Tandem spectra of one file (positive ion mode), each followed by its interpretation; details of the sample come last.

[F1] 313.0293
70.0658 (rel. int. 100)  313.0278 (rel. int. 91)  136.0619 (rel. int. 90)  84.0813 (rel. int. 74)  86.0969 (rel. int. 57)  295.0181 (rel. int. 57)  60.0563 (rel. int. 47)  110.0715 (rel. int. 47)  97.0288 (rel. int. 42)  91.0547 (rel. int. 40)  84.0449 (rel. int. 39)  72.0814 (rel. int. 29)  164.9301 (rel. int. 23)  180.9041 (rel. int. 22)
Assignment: Fragments with one fitting formula: 110.0715 C5H8N3+, 97.0288 C5H5O2+, 91.0547 C7H7+, 86.0969 C5H12N+, 84.0813 C5H10N+, 84.0449 C4H6NO+, 72.0814 C4H10N+, 70.0658 C4H8N+. tR 25 s.

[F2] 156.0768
110.0715 (rel. int. 100)(C5H8N3+ histidine immonium)  156.0765 (rel. int. 17)(precursor)  113.9639 (rel. int. 17)  72.9377 (rel. int. 14)  95.0607 (rel. int. 8)(C5H7N2+ (CH3NO2 lost))  83.0608 (rel. int. 7)(C4H7N2+ from *Cc1c[nH]cn1)  67.0549 (rel. int. 7)(C5H7+ (CH3N3O2 lost))  70.0657 (rel. int. 6)(C4H8N+ (C2H2N2O2 lost))  111.0748 (rel. int. 5)  86.0969 (rel. int. 5)  93.0451 (rel. int. 5)(C5H5N2+ (CH5NO2 lost))  72.0814 (rel. int. 4)(C4H10N+ (C2N2O2 lost))  95.0859 (rel. int. 4)  154.0448 (rel. int. 4)
Assignment: Likely histidine, NC(Cc1c[nH]cn1)C(=O)O (C6H9N3O2, [M+H]+). Estimated probability 0.86. tR 27 s.
Possible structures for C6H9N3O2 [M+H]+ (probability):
- histidine, NC(Cc1c[nH]cn1)C(=O)O: 0.86
- other: 0.14

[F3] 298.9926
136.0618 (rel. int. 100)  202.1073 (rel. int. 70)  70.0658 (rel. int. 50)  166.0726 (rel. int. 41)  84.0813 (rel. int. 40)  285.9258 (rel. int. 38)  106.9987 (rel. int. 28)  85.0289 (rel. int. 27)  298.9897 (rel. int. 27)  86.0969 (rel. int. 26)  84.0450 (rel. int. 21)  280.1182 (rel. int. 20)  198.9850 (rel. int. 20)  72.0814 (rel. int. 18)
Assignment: Fragments with one fitting formula: 86.0969 C5H12N+, 85.0289 C4H5O2+, 84.0813 C5H10N+, 84.0450 C4H6NO+, 72.0814 C4H10N+, 70.0658 C4H8N+. tR 30 s.

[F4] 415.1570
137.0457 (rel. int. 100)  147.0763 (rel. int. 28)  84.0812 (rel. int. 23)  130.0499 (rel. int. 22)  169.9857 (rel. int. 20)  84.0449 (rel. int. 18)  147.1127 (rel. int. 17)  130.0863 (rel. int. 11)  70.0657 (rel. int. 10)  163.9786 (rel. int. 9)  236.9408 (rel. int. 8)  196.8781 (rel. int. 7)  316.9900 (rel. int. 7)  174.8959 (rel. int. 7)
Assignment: Fragments with one fitting formula: 147.1127 C6H15N2O2+, 147.0763 C5H11N2O3+, 130.0499 C5H8NO3+, 84.0812 C5H10N+, 84.0449 C4H6NO+, 70.0657 C4H8N+. Formula candidates: C15H23N6O8+ (score 0.10, explains 68%). tR 21 s.

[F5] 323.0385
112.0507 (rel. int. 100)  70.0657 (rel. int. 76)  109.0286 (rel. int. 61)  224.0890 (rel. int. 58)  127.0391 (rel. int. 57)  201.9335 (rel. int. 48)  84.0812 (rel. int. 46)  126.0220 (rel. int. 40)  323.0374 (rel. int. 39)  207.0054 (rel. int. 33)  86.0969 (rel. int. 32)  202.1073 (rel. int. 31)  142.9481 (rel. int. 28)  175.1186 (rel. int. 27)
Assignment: Fragments with one fitting formula: 112.0507 C4H6N3O+, 109.0286 C6H5O2+, 86.0969 C5H12N+, 84.0812 C5H10N+, 70.0657 C4H8N+. Formula candidates: C8H12N4O8P+ (score 0.16, explains 72%). tR 26 s.

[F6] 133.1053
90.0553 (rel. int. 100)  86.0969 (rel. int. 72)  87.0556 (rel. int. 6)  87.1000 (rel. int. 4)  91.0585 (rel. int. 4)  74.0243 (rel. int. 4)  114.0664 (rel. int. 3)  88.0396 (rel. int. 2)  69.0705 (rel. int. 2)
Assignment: Likely formula C6H13NO2 ([M+H]+, ion C6H14NO2+). Likely class: Carboxylic acids and derivatives. The selected precursor is its M+1 isotope peak. Estimated probability 0.92. tR 28 s.

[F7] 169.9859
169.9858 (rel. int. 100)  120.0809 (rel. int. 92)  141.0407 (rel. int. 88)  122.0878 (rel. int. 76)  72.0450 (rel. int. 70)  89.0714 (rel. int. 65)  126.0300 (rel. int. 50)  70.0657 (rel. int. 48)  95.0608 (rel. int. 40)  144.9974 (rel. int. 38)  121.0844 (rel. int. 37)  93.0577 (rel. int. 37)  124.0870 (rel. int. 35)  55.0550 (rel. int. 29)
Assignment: Unknown. tR 24 s.

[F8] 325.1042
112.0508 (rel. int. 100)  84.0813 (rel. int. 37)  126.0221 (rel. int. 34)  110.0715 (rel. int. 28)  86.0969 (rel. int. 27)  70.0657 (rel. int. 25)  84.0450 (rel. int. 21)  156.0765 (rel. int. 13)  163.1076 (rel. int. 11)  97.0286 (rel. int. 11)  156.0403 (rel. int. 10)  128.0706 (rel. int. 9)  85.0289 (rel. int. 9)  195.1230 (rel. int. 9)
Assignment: Fragments with one fitting formula: 156.0765 C6H10N3O2+, 112.0508 C4H6N3O+, 110.0715 C5H8N3+, 97.0286 C5H5O2+, 86.0969 C5H12N+, 85.0289 C4H5O2+, 84.0813 C5H10N+, 84.0450 C4H6NO+, 70.0657 C4H8N+. Formula candidates: C15H13N6O3+ (score 0.33, explains 86%). tR 23 s.

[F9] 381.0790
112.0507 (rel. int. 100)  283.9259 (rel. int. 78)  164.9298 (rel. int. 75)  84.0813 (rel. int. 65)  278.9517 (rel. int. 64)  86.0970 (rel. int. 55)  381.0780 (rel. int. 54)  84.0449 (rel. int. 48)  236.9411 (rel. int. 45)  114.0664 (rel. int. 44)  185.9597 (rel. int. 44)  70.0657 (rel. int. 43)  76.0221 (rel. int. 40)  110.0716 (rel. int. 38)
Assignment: Likely inorganic or metal-containing ion. This scan alone may not settle the call. Estimated probability 0.78. tR 22 s.

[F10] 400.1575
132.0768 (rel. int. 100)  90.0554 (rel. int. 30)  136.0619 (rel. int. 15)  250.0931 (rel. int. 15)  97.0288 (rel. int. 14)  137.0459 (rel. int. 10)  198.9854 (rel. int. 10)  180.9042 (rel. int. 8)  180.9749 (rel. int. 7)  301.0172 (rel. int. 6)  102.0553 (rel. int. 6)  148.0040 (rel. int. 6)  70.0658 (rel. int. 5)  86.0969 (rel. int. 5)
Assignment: Fragments with one fitting formula: 102.0553 C4H8NO2+, 97.0288 C5H5O2+, 90.0554 C3H8NO2+, 70.0658 C4H8N+. tR 22 s.

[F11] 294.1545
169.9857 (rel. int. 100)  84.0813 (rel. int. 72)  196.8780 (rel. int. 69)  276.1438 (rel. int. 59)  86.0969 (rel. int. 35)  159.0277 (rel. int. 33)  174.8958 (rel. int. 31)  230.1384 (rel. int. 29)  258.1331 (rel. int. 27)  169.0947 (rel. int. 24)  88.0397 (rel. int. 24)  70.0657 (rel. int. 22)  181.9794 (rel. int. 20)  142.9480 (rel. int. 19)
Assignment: Best ion formula, uncertain: C12H24NO7+. This scan alone may not settle the call. tR 21 s.

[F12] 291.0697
159.0276 (rel. int. 100)(C5H4N4NaO+)  291.0700 (rel. int. 20)(precursor)  120.0809 (rel. int. 13)(C8H10N+)  268.8906 (rel. int. 12)  169.9858 (rel. int. 10)  250.8798 (rel. int. 9)  166.0862 (rel. int. 9)(C9H12NO2+)  70.0657 (rel. int. 8)(C4H8N+)  160.0319 (rel. int. 5)  86.0969 (rel. int. 4)  84.0812 (rel. int. 4)  72.0813 (rel. int. 3)  272.1247 (rel. int. 3)  170.9138 (rel. int. 3)
Assignment: Likely Inosine, O=c1nc[nH]c2c1ncn2C1OC(CO)C(O)C1O (C10H12N4O5, [M+Na]+). Likely class: Purine nucleosides. Estimated probability 0.80. tR 27 s.
Possible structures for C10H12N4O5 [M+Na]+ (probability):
- Inosine, O=c1nc[nH]c2c1ncn2C1OC(CO)C(O)C1O: 0.80
- other: 0.20

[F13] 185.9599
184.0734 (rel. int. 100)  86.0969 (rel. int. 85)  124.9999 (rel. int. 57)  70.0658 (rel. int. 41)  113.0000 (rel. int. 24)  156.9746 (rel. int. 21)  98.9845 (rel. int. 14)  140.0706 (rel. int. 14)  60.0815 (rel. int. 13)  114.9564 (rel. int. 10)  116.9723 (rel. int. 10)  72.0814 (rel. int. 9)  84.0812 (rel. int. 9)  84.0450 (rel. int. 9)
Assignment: Likely inorganic or metal-containing ion. This scan alone may not settle the call. Estimated probability 0.78. tR 23 s.

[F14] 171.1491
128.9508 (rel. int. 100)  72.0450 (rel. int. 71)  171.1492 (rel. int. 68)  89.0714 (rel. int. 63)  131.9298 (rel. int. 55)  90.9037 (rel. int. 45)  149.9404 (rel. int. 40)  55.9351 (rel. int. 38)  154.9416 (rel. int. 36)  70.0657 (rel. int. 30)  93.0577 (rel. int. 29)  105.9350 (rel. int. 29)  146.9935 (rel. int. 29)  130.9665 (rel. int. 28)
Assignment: Best ion formula, uncertain: C9H19N2O+. Another ion of the same compound would help confirm this. tR 33 s.

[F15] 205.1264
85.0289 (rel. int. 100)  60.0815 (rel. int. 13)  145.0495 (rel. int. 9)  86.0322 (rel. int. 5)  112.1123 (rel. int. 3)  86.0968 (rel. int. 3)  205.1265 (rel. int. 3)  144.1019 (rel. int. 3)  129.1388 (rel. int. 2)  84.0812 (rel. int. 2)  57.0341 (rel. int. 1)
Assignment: Tentatively Acetylcarnitine, CC(=O)OC(CC(=O)O)C[N+](C)(C)C or a related isomer (C9H18NO4, [M]+). The selected precursor is its M+1 isotope peak. Estimated probability 0.65. tR 24 s.

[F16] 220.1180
90.0554 (rel. int. 100)(C3H8NO2+)  154.9416 (rel. int. 56)  136.9311 (rel. int. 48)  220.1176 (rel. int. 46)(precursor)  60.0451 (rel. int. 37)(C2H6NO+)  86.0969 (rel. int. 37)(C5H12N+)  202.1073 (rel. int. 31)(C9H16NO4+ (H2O lost))  197.9516 (rel. int. 27)  172.9523 (rel. int. 27)  175.0867 (rel. int. 25)  104.1072 (rel. int. 22)(C5H14NO+)  132.1019 (rel. int. 18)(C6H14NO2+ (C3H4O3 lost))  85.0289 (rel. int. 18)(C4H5O2+)  184.0967 (rel. int. 18)(C9H14NO3+ (2 H2O lost))
Assignment: Likely pantothenic acid, CC(C)(CO)C(O)C(=O)NCCC(=O)O (C9H17NO5, [M+H]+). Estimated probability 0.84. tR 31 s.
Possible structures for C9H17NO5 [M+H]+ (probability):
- pantothenic acid, CC(C)(CO)C(O)C(=O)NCCC(=O)O: 0.84
- other: 0.16

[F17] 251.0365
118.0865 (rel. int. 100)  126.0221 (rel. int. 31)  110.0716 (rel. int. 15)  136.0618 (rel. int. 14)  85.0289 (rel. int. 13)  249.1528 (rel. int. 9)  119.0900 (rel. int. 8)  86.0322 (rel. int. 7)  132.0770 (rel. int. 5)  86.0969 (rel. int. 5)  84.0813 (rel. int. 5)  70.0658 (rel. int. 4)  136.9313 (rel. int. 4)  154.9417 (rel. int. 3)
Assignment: Best ion formula, uncertain: C4H15N2O6S2+. Another ion of the same compound would help confirm this. Some main peaks are unassigned, so the spectrum may be mixed. tR 23 s.

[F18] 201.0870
112.1123 (rel. int. 100)  129.1387 (rel. int. 74)  86.0969 (rel. int. 67)(C5H12N+)  84.0449 (rel. int. 41)(C4H6NO+)  84.0812 (rel. int. 34)(C5H10N+)  70.0657 (rel. int. 28)(C4H8N+)  72.0814 (rel. int. 16)(C4H10N+)  90.0554 (rel. int. 14)(C3H8NO2+)  58.0659 (rel. int. 12)(C3H8N+)  179.9908 (rel. int. 12)  178.9695 (rel. int. 11)  116.0708 (rel. int. 9)(C5H10NO2+ (C3H3NO2 lost))  176.9733 (rel. int. 8)  110.0604 (rel. int. 8)(C6H8NO+ (C2H5NO3 lost))
Assignment: Best ion formula, uncertain: C8H13N2O4+. The call may need more than this one scan. Estimated probability 0.84. tR 27 s.
Possible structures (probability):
- 2-[[(2S)-5-oxopyrrolidine-2-carbonyl]amino]propanoic acid, CC(NC(=O)C1CCC(=O)N1)C(=O)O as [M+H]+: 0.28
- r-glutamyl alanine, CC(NC(=O)C(N)CCC(=O)O)C(=O)O as [M+H-H2O]+: 0.07
- other: 0.65

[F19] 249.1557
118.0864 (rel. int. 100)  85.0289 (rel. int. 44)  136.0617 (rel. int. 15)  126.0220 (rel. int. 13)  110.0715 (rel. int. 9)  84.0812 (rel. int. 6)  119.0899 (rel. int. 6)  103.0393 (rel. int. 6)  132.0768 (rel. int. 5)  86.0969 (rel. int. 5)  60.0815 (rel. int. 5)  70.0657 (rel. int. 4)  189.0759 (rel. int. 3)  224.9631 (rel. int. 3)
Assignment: Fragments with one fitting formula: 118.0864 C5H12NO2+, 84.0812 C5H10N+. Formula candidates: C9H21N4O4+ (score 0.11, explains 81%). tR 28 s.

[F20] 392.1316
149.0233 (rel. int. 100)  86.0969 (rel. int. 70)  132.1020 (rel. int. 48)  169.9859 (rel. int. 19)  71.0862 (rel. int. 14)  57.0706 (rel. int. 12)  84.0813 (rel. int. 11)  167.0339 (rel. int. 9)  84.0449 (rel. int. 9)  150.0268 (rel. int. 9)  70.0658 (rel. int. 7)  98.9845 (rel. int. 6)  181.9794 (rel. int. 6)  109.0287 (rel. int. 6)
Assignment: Fragments with one fitting formula: 109.0287 C6H5O2+, 86.0969 C5H12N+, 84.0813 C5H10N+, 84.0449 C4H6NO+, 71.0862 C5H11+, 70.0658 C4H8N+, 57.0706 C4H9+. Formula candidates: C17H23NNaO8+ (score 0.11, explains 87%). tR 25 s.

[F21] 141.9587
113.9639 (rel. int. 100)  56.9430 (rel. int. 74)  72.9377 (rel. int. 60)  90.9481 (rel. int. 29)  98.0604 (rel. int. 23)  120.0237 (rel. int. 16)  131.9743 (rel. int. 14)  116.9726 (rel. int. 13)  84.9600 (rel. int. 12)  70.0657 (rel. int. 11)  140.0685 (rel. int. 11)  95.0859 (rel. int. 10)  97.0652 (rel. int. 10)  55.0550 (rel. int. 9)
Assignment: Probably not a sample metabolite as such: iron adduct ion, FeC3H4NO2+. Estimated probability 0.97. tR 31 s.

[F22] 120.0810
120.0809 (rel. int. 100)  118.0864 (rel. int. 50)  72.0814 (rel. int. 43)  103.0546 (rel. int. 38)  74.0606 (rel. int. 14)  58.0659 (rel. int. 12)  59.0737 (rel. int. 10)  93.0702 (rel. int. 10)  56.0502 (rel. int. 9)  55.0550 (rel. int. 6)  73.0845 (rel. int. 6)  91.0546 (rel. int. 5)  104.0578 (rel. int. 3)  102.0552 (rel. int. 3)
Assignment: Composition C8H10N+; not identified further. tR 22 s.

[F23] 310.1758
310.1760 (rel. int. 100)(precursor)  84.0812 (rel. int. 97)(C5H10N+)  110.0715 (rel. int. 74)(C5H8N3+)  70.0657 (rel. int. 46)(C4H8N+)  264.1698 (rel. int. 34)  84.0449 (rel. int. 33)(C4H6NO+)  181.9796 (rel. int. 23)  137.0459 (rel. int. 21)  86.0969 (rel. int. 20)(C5H12N+)  130.0865 (rel. int. 20)(C6H12NO2+)  120.0809 (rel. int. 19)(C8H10N+)  85.0288 (rel. int. 18)(C4H5O2+)  130.0500 (rel. int. 17)(C5H8NO3+)  291.1544 (rel. int. 17)
Assignment: Best ion formula, uncertain: C15H24N3O4+. Estimated probability 0.86. tR 31 s.

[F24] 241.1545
241.1543 (rel. int. 100)(precursor)  84.0812 (rel. int. 16)(C5H10N+)  58.0658 (rel. int. 14)(C3H8N+)  86.0969 (rel. int. 9)(C5H12N+)  70.0657 (rel. int. 8)(C4H8N+)  98.9845 (rel. int. 8)  225.1594 (rel. int. 6)  84.0448 (rel. int. 5)(C4H6NO+)  196.0964 (rel. int. 4)  69.0705 (rel. int. 4)(C5H9+)  128.1071 (rel. int. 3)(C7H14NO+)  181.9791 (rel. int. 3)  109.0286 (rel. int. 3)(C6H5O2+)  193.9302 (rel. int. 3)
Assignment: Best ion formula, uncertain: C12H21N2O3+. Estimated probability 0.84. tR 29 s.

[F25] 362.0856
136.0618 (rel. int. 100)  152.0567 (rel. int. 83)  86.0969 (rel. int. 40)(C5H12N+)  84.0813 (rel. int. 37)(C5H10N+)  72.0814 (rel. int. 34)(C4H10N+)  84.0449 (rel. int. 32)(C4H6NO+)  344.9741 (rel. int. 24)  88.0397 (rel. int. 20)(C3H6NO2+)  244.0923 (rel. int. 19)  133.0609 (rel. int. 17)(C4H9N2O3+)  70.0657 (rel. int. 16)(C4H8N+)  129.1021 (rel. int. 14)(C6H13N2O+)  97.0288 (rel. int. 13)(C5H5O2+)  85.0289 (rel. int. 10)(C4H5O2+)
Assignment: Likely formula C11H16N5O7P ([M+H]+, ion C11H17N5O7P+). This scan alone may not settle the call. Estimated probability 0.89. tR 26 s.
Possible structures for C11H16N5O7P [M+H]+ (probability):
- COP(=O)(O)OCC1OC(n2cnc3c(N)ncnc32)C(O)C1O: 0.29
- COP(=O)(O)OC1C(CO)OC(n2cnc3c(N)ncnc32)C1O: 0.03
- other: 0.68

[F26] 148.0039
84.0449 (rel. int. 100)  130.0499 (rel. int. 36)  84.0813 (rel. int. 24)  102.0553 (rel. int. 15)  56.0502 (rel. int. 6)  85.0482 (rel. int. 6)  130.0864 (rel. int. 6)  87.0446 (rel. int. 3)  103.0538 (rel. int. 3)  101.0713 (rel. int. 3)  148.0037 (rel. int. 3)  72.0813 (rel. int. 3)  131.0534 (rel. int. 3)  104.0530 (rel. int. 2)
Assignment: Composition C2H7NNaO3S+; not identified further. Another ion of the same compound would help confirm this. Some main peaks are unassigned, so the spectrum may be mixed. tR 25 s.

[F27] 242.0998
242.0996 (rel. int. 100)(precursor)  112.0508 (rel. int. 67)  86.0969 (rel. int. 35)(C5H12N+)  84.0813 (rel. int. 34)(C5H10N+)  70.0657 (rel. int. 33)(C4H8N+)  58.0659 (rel. int. 25)(C3H8N+)  98.9845 (rel. int. 23)  240.1013 (rel. int. 20)  84.0449 (rel. int. 16)(C4H6NO+)  225.1595 (rel. int. 12)  72.0814 (rel. int. 9)(C4H10N+)  196.0962 (rel. int. 9)  109.0286 (rel. int. 8)(C6H5O2+)  129.1023 (rel. int. 7)
Assignment: Best ion formula, uncertain: C9H17NNaO5+. Estimated probability 0.71. tR 29 s.
Possible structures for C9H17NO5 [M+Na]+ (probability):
- pantothenic acid, CC(C)(CO)C(O)C(=O)NCCC(=O)O: 0.17
- other: 0.83

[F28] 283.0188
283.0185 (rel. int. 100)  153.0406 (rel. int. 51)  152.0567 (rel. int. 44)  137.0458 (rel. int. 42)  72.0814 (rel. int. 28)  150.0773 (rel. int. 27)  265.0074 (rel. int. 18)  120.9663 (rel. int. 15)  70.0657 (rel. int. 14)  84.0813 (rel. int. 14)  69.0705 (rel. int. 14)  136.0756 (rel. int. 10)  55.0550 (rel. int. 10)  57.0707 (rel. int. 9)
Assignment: Losses from the precursor: C6H10O5 to 120.9663. Fragments with one fitting formula: 72.0814 C4H10N+, 70.0657 C4H8N+, 69.0705 C5H9+, 57.0707 C4H9+, 55.0550 C4H7+. tR 30 s.

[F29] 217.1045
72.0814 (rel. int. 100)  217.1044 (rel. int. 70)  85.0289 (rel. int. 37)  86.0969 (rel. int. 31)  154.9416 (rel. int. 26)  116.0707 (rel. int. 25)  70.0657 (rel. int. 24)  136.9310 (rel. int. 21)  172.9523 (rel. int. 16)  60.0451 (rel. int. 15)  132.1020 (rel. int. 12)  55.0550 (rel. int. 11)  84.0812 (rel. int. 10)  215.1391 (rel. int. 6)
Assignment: Fragments with one fitting formula: 86.0969 C5H12N+, 84.0812 C5H10N+, 55.0550 C4H7+. tR 30 s.

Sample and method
Species: Mus musculus
Mass spectrometer: Q Exactive
Preparation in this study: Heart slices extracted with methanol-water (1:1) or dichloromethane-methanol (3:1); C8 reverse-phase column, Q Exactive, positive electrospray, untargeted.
Material: heart slices
Latitude and longitude as deposited: 35.19 N, 97.44 W
Extract: methanol-water (1:1)
Method: C8 column, positive mode, Q Exactive
Study: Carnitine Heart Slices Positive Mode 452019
